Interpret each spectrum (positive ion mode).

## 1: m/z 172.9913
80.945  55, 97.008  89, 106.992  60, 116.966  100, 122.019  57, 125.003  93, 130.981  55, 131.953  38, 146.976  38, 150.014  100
Precursor loses C2H2O to 130.981. It comes off at 0.1 min.

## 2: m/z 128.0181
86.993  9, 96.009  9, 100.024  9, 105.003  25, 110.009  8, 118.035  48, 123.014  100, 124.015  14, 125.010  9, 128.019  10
Reads as magnesium adduct ion (MgC3H6NO3+). This scan alone may not settle the call. It comes off at 0.6 min.

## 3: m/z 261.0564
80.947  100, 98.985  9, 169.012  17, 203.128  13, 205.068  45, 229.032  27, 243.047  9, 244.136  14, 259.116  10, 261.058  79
Composition C8H14NaO8+; not identified further. This scan alone may not settle the call. It comes off at 0.8 min.

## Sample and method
Organism or sample type: Taonia atomaria
Mass spectrometer: LCMS-qTOF
Preparation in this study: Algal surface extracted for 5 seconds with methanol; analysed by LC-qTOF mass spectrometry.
Sample: material: algal surface extract; extract: methanol, 5 s surface rinse
Study: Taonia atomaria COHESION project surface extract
